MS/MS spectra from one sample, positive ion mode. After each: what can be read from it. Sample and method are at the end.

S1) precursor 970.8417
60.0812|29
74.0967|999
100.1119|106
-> Low-mass fragments fit 100.1119 C6H14N+, 74.0967 C4H12N+. No formula scored well. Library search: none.

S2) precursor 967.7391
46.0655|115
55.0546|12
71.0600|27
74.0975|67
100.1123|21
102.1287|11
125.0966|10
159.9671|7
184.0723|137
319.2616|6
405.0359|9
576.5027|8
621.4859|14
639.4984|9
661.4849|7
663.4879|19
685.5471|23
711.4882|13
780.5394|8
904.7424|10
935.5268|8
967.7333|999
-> Low-mass fragments fit 100.1123 C6H14N+, 74.0975 C4H12N+, 71.0600 C3H7N2+, 55.0546 C4H7+, 46.0655 C2H8N+. No formula scored well. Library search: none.

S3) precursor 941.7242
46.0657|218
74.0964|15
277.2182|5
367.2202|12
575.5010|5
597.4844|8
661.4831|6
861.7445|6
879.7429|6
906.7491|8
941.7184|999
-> Low-mass fragments fit 74.0964 C4H12N+, 46.0657 C2H8N+. No formula scored well. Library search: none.

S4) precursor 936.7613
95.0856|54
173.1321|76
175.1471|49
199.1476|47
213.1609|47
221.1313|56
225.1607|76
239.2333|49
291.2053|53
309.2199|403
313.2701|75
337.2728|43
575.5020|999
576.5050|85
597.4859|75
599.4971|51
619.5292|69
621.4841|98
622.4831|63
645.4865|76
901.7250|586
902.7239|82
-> Losses from the precursor: H2O + NH3 to 901.7250. Low-mass fragments fit 173.1321 C13H17+, 95.0856 C7H11+. No formula scored well. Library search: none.

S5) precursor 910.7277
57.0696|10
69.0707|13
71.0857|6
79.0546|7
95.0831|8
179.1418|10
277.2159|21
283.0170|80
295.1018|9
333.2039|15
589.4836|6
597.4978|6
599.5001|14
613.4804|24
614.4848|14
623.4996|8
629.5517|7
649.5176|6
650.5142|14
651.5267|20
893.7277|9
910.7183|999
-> Low-mass fragments fit 79.0546 C6H7+, 71.0857 C5H11+, 69.0707 C5H9+, 57.0696 C4H9+. No formula scored well. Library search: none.

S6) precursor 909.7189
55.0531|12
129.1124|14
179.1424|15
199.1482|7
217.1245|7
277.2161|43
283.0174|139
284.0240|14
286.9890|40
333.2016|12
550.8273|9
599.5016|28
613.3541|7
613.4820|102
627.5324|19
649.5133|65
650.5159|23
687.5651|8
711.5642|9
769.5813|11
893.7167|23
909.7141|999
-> Composition C55H98NaO8+; not identified further. Class: Glycerolipids. Another ion of the same compound would help confirm this.

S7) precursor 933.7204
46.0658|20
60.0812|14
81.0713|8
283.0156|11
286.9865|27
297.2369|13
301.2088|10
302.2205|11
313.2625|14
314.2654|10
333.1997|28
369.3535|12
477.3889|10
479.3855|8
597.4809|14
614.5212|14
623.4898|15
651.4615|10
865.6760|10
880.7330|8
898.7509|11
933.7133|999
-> Low-mass fragments fit 60.0812 C3H10N+, 46.0658 C2H8N+. No formula scored well. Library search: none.

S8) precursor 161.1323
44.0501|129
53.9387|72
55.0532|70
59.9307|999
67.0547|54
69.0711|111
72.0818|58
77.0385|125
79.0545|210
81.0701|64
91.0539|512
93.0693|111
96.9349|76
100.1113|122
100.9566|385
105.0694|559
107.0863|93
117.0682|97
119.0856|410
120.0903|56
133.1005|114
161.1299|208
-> Losses from the precursor: C2H4 to 133.1005, C3H6 to 119.0856, C4H8 to 105.0694, C5H8 to 93.0693. Peaks explained: 133.1005 C10H13+, 119.0856 C9H11+, 105.0694 C8H9+, 91.0539 C7H7+, 79.0545 C6H7+, 77.0385 C6H5+. Best ion formula, uncertain: C12H17+.

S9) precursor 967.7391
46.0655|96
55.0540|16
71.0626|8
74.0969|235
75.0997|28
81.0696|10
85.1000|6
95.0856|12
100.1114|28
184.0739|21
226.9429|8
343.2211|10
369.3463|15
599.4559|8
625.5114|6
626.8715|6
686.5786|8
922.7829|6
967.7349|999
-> Low-mass fragments fit 100.1114 C6H14N+, 95.0856 C7H11+, 74.0969 C4H12N+, 55.0540 C4H7+, 46.0655 C2H8N+. No formula scored well. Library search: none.

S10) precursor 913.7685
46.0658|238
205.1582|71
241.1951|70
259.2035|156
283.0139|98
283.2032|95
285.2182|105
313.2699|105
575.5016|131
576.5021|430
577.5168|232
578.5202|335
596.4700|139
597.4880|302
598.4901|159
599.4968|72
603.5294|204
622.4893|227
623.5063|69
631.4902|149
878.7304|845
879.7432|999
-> Losses from the precursor: H2O + NH3 to 878.7304. Low-mass fragments fit 46.0658 C2H8N+. No formula scored well. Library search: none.

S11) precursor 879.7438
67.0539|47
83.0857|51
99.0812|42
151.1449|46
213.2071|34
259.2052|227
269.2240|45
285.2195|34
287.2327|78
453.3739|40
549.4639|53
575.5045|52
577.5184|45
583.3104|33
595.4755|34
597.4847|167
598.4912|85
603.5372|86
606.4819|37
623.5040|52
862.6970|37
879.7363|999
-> Fragment formulas: 603.5372 C39H71O4+, 597.4847 C39H65O4+, 259.2052 C18H27O+. Best ion formula, uncertain: C57H99O6+.

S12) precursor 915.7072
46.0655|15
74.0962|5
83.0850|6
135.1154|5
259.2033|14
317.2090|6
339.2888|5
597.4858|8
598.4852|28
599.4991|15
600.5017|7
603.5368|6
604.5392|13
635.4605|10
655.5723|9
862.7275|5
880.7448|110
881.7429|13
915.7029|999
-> Best ion formula, uncertain: C57H96NaO7+. Another ion of the same compound would help confirm this.

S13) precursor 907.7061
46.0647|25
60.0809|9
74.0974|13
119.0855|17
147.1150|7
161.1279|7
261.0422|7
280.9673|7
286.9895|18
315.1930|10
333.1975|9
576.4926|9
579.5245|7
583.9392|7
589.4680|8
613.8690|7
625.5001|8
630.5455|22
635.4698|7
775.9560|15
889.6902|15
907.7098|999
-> Losses from the precursor: H2O to 889.6902. Low-mass fragments fit 119.0855 C9H11+, 74.0974 C4H12N+, 60.0809 C3H10N+, 46.0647 C2H8N+. No formula scored well. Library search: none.

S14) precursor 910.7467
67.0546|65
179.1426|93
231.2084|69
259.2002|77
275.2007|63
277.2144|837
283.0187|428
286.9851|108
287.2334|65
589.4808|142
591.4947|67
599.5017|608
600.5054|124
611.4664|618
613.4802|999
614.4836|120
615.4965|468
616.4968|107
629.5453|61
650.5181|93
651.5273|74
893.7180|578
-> Losses from the precursor: NH3 to 893.7180. Assigned ions: 613.4802 C39H65O5+, 611.4664 C39H63O5+, 599.5017 C39H67O4+, 277.2144 C18H29O2+. Best ion formula, uncertain: C57H100NO7+.

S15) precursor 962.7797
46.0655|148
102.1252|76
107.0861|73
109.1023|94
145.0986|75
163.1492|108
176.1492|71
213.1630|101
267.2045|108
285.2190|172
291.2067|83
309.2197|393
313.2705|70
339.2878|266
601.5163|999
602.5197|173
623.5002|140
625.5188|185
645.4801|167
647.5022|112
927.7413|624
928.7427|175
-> Losses from the precursor: H2O + NH3 to 927.7413. Low-mass fragments fit 107.0861 C8H11+, 46.0655 C2H8N+. No formula scored well. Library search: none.

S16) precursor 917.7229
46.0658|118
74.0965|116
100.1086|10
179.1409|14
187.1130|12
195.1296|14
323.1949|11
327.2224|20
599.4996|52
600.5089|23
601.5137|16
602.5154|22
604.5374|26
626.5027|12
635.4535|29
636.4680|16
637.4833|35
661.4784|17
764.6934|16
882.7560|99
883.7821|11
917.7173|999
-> Low-mass fragments fit 74.0965 C4H12N+, 46.0658 C2H8N+. No formula scored well. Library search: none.

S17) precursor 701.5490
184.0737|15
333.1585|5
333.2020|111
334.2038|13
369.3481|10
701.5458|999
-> Ion C45H74NaO4+, likely [M+Na]+ of C45H74O4; structure open. Class: Steroids and steroid derivatives.

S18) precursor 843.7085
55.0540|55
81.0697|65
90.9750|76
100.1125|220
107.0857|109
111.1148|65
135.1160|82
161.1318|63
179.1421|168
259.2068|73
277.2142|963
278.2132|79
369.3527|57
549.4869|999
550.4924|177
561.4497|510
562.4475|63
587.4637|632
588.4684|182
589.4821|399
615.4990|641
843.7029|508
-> Low-mass fragments fit 161.1318 C12H17+, 107.0857 C8H11+, 100.1125 C6H14N+, 81.0697 C6H9+, 55.0540 C4H7+. No formula scored well. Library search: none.

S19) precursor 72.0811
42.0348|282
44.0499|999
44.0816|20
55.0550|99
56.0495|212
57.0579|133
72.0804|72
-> Losses from the precursor: C2H4 to 44.0499. Fragments: 44.0499 C2H6N+, 42.0348 C2H4N+. Best ion formula, uncertain: C4H10N+.

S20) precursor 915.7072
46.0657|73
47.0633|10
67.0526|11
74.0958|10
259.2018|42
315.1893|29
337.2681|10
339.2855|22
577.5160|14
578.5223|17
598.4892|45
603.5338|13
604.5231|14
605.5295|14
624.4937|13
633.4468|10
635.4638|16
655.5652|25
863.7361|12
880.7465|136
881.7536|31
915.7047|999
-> Low-mass fragments fit 74.0958 C4H12N+, 46.0657 C2H8N+. No formula scored well. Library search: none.

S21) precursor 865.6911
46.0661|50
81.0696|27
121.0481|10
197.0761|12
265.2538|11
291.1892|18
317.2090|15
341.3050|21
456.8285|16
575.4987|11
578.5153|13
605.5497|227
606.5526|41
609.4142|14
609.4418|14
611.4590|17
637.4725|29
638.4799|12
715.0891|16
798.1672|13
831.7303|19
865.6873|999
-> Low-mass fragments fit 81.0696 C6H9+, 46.0661 C2H8N+. No formula scored well. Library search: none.

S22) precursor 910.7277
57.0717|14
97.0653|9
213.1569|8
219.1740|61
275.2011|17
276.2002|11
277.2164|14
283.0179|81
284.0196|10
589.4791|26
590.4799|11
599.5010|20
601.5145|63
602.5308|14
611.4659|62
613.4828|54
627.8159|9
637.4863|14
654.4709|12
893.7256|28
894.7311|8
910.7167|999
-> Low-mass fragments fit 97.0653 C6H9O+. No formula scored well. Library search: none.

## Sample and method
Organism: Homo sapiens
Instrument: 6545 Q-TOF LC/MS
Project: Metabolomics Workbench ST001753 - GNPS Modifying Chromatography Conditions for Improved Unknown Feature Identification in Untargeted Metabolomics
